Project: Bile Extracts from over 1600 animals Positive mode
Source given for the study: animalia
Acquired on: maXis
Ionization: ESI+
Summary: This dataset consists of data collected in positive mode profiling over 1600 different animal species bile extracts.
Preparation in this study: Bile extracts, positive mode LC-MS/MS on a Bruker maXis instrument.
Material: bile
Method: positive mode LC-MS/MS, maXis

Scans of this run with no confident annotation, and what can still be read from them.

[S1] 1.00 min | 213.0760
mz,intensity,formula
105.0299,95,
107.0492,268,C7H7O+ loss of C3H6O4
108.0170,81,
110.0330,184,
121.0605,65,
125.0522,98,
133.0286,147,C8H5O2+ loss of C2H8O3
134.0382,101,
135.0404,143,
141.0539,98,C7H9O3+ loss of C3H4O2
149.0536,122,
149.9993,107,
150.0284,124,
151.0111,171,
151.0387,999,C8H7O3+ loss of C2H6O2
165.0583,134,
166.0716,102,
180.0097,91,
Assignment: Tentative composition C10H13O5+.

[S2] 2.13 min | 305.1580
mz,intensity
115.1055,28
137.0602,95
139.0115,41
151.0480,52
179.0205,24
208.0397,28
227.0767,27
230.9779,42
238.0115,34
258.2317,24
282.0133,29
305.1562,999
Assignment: Tentative composition C12H26NaO7+. This ion alone may not settle the call.

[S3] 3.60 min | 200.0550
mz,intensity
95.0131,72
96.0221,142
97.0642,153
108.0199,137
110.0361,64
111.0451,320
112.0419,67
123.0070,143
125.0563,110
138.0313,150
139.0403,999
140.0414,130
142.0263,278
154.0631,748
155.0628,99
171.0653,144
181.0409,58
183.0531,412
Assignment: Composition C8H10NO5+; not identified further.

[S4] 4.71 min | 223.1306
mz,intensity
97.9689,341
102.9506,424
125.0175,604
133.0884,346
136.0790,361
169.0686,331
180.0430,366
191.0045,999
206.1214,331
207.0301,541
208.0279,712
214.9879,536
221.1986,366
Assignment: Composition C13H19O3+; not identified further. This scan alone may not settle the call. Much of the strong signal is not assigned to this ion.

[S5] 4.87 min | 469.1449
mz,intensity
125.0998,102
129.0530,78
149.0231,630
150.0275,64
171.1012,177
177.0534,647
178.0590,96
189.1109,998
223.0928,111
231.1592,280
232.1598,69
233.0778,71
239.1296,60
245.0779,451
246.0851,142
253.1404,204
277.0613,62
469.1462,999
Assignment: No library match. Ranked ion formulas (unconfirmed): C20H25N2O11+, score 0.21.

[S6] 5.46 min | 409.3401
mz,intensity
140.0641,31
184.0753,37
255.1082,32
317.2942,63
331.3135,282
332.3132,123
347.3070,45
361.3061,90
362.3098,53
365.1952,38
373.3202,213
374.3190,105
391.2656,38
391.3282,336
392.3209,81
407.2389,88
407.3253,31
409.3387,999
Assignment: Tentative composition C24H45N2O3+. This scan alone may not settle the call.

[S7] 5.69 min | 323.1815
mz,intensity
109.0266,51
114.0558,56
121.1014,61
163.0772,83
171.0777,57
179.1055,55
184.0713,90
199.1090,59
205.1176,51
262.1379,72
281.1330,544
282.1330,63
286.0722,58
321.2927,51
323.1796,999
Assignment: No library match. No confident formula. Mass differences fit C3H6 to 281.1330. By mass alone: 121.1014 C9H13+, 114.0558 C5H8NO2+.

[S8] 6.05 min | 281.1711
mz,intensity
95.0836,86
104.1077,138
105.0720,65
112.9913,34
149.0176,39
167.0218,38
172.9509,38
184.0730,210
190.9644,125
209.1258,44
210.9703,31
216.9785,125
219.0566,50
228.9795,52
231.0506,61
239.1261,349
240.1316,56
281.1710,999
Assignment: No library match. No confident formula. By mass alone: 104.1077 C5H14NO+.
